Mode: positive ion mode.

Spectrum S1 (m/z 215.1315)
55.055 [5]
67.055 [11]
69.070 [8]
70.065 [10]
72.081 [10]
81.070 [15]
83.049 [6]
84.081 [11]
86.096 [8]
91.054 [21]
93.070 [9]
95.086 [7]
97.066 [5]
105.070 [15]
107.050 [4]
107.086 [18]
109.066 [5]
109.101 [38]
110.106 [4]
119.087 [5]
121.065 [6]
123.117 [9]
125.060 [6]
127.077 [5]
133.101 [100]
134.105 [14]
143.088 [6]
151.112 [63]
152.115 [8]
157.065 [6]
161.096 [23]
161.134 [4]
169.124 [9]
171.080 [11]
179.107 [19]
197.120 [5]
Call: Fragments with one fitting formula: 123.117 C9H15+, 109.101 C8H13+, 107.086 C8H11+, 95.086 C7H11+, 93.070 C7H9+, 86.096 C5H12N+, 84.081 C5H10N+, 81.070 C6H9+, 72.081 C4H10N+, 70.065 C4H8N+, 69.070 C5H9+, 67.055 C5H7+. Formula: undetermined. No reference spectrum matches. Retention time: 166 s.

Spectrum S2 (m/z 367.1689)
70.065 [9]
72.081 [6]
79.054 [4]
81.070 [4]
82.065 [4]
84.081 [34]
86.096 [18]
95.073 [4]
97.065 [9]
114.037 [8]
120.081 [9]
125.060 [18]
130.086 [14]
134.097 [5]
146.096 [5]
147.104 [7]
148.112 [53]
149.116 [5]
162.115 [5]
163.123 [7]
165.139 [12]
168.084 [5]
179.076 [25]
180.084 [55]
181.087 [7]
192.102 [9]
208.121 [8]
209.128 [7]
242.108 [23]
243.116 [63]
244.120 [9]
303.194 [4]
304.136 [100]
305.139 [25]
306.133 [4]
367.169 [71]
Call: Fragments with one fitting formula: 165.139 C10H17N2+, 148.112 C10H14N+, 134.097 C9H12N+, 120.081 C8H10N+, 86.096 C5H12N+, 84.081 C5H10N+, 72.081 C4H10N+, 70.065 C4H8N+. Ranked ion formulas (unconfirmed): C18H27N2O4S+ 0.33. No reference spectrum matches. Retention time: 174 s.

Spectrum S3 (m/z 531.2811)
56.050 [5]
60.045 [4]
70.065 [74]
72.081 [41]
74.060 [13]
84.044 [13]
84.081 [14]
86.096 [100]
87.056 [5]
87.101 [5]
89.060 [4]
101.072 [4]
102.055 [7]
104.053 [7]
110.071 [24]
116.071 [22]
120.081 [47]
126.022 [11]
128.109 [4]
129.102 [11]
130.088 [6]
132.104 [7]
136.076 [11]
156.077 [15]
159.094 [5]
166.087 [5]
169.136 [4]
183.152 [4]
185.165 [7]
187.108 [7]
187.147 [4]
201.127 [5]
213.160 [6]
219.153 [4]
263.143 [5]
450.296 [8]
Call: Fragments with one fitting formula: 120.081 C8H10N+, 116.071 C5H10NO2+, 102.055 C4H8NO2+, 86.096 C5H12N+, 84.081 C5H10N+, 84.044 C4H6NO+, 74.060 C3H8NO+, 72.081 C4H10N+, 70.065 C4H8N+, 56.050 C3H6N+. Formula: undetermined. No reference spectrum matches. Retention time: 184 s.

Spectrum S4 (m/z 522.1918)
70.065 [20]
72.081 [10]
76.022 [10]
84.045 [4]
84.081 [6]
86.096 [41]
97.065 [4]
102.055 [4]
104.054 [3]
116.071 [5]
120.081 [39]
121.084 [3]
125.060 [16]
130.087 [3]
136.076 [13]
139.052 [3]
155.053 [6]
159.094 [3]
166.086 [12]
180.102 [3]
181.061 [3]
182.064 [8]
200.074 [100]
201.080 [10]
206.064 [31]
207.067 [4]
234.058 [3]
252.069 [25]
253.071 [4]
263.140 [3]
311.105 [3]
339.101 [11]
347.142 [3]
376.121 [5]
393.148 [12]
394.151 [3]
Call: Losses from the precursor: C5H7NO3 to 393.148. Fragments with one fitting formula: 120.081 C8H10N+, 116.071 C5H10NO2+, 86.096 C5H12N+, 84.081 C5H10N+, 72.081 C4H10N+, 70.065 C4H8N+. Formula: undetermined. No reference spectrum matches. Retention time: 186 s.

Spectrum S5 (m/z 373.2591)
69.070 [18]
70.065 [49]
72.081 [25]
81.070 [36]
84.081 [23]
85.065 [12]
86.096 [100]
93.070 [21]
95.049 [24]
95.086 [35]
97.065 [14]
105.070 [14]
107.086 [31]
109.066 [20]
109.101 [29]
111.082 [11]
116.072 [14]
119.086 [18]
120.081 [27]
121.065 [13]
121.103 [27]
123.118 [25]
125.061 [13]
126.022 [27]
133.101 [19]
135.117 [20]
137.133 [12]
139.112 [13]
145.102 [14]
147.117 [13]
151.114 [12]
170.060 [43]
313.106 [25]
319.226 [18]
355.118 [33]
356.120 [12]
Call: Losses from the precursor: 3 H2O to 319.226. Fragments with one fitting formula: 147.117 C11H15+, 145.102 C11H13+, 137.133 C10H17+, 135.117 C10H15+, 133.101 C10H13+, 120.081 C8H10N+, 119.086 C9H11+, 111.082 C7H11O+, 109.101 C8H13+, 109.066 C7H9O+, 107.086 C8H11+, 105.070 C8H9+, 95.086 C7H11+, 93.070 C7H9+, 86.096 C5H12N+, 84.081 C5H10N+, 81.070 C6H9+, 72.081 C4H10N+, 70.065 C4H8N+, 69.070 C5H9+. Formula: undetermined. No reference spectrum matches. Retention time: 187 s.

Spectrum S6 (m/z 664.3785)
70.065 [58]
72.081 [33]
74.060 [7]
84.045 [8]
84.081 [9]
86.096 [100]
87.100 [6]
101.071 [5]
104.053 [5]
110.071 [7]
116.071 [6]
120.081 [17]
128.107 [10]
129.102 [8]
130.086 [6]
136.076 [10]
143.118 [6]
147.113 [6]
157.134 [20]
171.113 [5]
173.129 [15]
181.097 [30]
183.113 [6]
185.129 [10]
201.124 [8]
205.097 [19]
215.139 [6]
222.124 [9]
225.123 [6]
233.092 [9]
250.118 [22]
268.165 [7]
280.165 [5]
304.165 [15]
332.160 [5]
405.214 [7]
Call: Fragments with one fitting formula: 120.081 C8H10N+, 116.071 C5H10NO2+, 86.096 C5H12N+, 84.081 C5H10N+, 84.045 C4H6NO+, 74.060 C3H8NO+, 72.081 C4H10N+, 70.065 C4H8N+. Formula: undetermined. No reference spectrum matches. Retention time: 188 s.

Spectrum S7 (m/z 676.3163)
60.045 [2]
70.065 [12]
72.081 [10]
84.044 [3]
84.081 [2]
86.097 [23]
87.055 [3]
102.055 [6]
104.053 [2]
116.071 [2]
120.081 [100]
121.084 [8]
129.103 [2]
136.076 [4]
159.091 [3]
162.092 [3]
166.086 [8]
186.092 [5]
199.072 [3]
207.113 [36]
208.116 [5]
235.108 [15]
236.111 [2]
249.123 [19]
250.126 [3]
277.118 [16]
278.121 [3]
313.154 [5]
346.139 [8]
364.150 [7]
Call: Fragments with one fitting formula: 120.081 C8H10N+, 102.055 C4H8NO2+, 86.097 C5H12N+, 72.081 C4H10N+, 70.065 C4H8N+. Formula: undetermined. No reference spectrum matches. Retention time: 188 s.

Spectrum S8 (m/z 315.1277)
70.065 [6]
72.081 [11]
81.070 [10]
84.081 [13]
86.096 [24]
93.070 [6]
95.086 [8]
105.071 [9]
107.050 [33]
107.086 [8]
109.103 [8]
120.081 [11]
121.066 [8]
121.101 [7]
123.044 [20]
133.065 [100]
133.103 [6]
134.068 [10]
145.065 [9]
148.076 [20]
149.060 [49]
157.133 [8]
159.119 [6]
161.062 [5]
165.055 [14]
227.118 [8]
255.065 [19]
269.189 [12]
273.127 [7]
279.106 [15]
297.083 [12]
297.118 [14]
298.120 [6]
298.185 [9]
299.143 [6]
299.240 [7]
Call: Losses from the precursor: H2O to 297.118, 2 H2O to 279.106. Fragments with one fitting formula: 121.101 C9H13+, 120.081 C8H10N+, 109.103 C8H13+, 107.086 C8H11+, 107.050 C7H7O+, 105.071 C8H9+, 95.086 C7H11+, 93.070 C7H9+, 86.096 C5H12N+, 84.081 C5H10N+, 81.070 C6H9+, 72.081 C4H10N+, 70.065 C4H8N+. Formula: undetermined. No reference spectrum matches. Retention time: 191 s.

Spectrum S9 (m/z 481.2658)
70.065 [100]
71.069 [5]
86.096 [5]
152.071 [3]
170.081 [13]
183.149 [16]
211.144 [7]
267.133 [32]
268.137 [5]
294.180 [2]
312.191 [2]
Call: Fragments with one fitting formula: 86.096 C5H12N+, 70.065 C4H8N+. Formula: undetermined. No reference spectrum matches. Retention time: 193 s.

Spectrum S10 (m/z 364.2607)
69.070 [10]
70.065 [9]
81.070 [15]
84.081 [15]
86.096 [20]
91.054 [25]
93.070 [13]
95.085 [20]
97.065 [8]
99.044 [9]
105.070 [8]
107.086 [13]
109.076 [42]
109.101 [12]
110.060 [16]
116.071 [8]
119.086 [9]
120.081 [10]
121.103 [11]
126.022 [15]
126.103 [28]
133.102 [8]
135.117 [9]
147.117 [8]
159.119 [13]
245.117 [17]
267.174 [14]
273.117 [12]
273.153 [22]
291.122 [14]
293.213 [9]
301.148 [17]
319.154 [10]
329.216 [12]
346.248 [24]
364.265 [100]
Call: Fragments with one fitting formula: 147.117 C11H15+, 135.117 C10H15+, 133.102 C10H13+, 120.081 C8H10N+, 119.086 C9H11+, 116.071 C5H10NO2+, 109.101 C8H13+, 109.076 C6H9N2+, 107.086 C8H11+, 105.070 C8H9+, 95.085 C7H11+, 93.070 C7H9+, 91.054 C7H7+, 86.096 C5H12N+, 84.081 C5H10N+, 81.070 C6H9+, 70.065 C4H8N+, 69.070 C5H9+. Ranked ion formulas (unconfirmed): C20H34N3O3+ 0.47. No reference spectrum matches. Retention time: 203 s.

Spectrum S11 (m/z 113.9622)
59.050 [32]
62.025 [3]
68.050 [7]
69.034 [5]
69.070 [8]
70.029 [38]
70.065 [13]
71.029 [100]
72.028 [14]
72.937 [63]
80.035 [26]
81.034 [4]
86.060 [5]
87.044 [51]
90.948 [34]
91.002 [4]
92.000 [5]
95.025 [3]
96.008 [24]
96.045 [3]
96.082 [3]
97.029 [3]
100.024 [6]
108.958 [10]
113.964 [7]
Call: Formula: undetermined. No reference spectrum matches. Retention time: 206 s.

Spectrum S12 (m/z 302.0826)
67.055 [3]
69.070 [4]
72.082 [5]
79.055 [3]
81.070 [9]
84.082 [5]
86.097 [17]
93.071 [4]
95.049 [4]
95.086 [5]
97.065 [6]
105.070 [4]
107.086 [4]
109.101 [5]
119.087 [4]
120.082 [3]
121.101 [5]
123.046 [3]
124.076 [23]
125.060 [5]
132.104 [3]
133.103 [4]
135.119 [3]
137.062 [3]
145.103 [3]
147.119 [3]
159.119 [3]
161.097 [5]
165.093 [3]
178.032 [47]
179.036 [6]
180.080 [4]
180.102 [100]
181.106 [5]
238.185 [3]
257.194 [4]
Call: Fragments with one fitting formula: 95.086 C7H11+, 86.097 C5H12N+, 84.082 C5H10N+, 81.070 C6H9+, 72.082 C4H10N+. Ranked ion formulas (unconfirmed): C16H16NO3S+ 0.10. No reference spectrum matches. Retention time: 208 s.

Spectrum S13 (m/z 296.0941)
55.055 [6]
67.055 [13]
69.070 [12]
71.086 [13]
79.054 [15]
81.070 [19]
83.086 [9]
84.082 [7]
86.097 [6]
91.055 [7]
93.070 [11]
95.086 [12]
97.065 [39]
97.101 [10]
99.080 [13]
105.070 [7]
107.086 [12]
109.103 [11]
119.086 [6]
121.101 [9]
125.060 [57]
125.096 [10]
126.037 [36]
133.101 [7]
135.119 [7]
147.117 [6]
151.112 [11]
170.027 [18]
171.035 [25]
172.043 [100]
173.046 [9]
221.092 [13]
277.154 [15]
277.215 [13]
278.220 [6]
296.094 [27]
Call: Fragments with one fitting formula: 147.117 C11H15+, 133.101 C10H13+, 121.101 C9H13+, 119.086 C9H11+, 109.103 C8H13+, 107.086 C8H11+, 105.070 C8H9+, 97.101 C7H13+, 95.086 C7H11+, 93.070 C7H9+, 91.055 C7H7+, 86.097 C5H12N+, 84.082 C5H10N+, 83.086 C6H11+, 81.070 C6H9+, 79.054 C6H7+, 71.086 C5H11+, 69.070 C5H9+, 67.055 C5H7+, 55.055 C4H7+. Ranked ion formulas (unconfirmed): C14H18NO4S+ 0.43. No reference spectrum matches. Retention time: 211 s.

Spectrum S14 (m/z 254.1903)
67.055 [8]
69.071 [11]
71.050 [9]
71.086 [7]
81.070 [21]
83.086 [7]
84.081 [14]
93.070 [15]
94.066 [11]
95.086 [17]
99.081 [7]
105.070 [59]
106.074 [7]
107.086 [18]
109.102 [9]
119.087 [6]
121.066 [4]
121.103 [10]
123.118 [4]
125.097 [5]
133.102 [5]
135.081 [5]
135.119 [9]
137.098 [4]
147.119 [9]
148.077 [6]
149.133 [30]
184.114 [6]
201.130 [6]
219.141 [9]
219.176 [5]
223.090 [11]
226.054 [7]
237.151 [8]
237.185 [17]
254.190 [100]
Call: Ranked ion formulas (unconfirmed): C18H24N+ 0.57. Assuming C18H24N+: fragment formulas: 149.133 C11H17+, 133.102 C10H13+, 123.118 C9H15+, 119.087 C9H11+, 109.102 C8H13+, 107.086 C8H11+, 105.070 C8H9+, 95.086 C7H11+, 94.066 C6H8N+, 93.070 C7H9+, 84.081 C5H10N+, 83.086 C6H11+, 81.070 C6H9+, 71.086 C5H11+, 69.071 C5H9+, 67.055 C5H7+. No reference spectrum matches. Retention time: 219 s.

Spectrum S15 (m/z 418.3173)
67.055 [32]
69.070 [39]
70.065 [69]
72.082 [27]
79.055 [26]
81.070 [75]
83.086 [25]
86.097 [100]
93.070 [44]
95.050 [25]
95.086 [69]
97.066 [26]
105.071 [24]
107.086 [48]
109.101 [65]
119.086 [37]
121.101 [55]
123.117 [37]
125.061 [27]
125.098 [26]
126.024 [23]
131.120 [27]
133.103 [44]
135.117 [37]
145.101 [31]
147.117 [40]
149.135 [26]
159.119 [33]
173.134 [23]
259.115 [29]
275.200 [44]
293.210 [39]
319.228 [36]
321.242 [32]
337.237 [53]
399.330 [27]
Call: Fragments with one fitting formula: 147.117 C11H15+, 145.101 C11H13+, 135.117 C10H15+, 125.098 C8H13O+, 123.117 C9H15+, 121.101 C9H13+, 119.086 C9H11+, 109.101 C8H13+, 107.086 C8H11+, 105.071 C8H9+, 97.066 C6H9O+, 95.086 C7H11+, 95.050 C6H7O+, 93.070 C7H9+, 86.097 C5H12N+, 83.086 C6H11+, 81.070 C6H9+, 79.055 C6H7+, 72.082 C4H10N+, 70.065 C4H8N+, 69.070 C5H9+, 67.055 C5H7+. Ranked ion formulas (unconfirmed): C22H44NO6+ 0.20. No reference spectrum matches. Retention time: 220 s.

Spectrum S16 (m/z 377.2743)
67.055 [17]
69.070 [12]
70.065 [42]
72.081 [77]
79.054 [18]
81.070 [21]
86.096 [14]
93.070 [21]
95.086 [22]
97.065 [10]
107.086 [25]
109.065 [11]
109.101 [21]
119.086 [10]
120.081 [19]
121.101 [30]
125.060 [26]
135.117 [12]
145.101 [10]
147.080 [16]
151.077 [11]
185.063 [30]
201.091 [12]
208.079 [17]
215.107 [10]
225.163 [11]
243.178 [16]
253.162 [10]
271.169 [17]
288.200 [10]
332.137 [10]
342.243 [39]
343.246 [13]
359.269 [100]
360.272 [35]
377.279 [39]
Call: Fragments with one fitting formula: 145.101 C11H13+, 135.117 C10H15+, 121.101 C9H13+, 120.081 C8H10N+, 119.086 C9H11+, 109.101 C8H13+, 107.086 C8H11+, 95.086 C7H11+, 93.070 C7H9+, 86.096 C5H12N+, 81.070 C6H9+, 79.054 C6H7+, 72.081 C4H10N+, 70.065 C4H8N+, 69.070 C5H9+, 67.055 C5H7+. Formula: undetermined. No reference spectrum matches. Retention time: 222 s.

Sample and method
Species: Mus musculus
Acquired on: Q-Exactive
Preparation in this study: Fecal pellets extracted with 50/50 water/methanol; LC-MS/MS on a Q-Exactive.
Sample: time: collection 1; latitude and longitude as deposited: 32.84 N, 117.26 W; extract: 50/50 water/methanol; treatment: room air control; material: feces; setting: On counter; cage: 4; dose: 8 weeks; medium: high-fat diet; genotype: LDLR knockout
Title: Mouse Fecal Metabolites
Tags: Mouse, Fecal, Feces
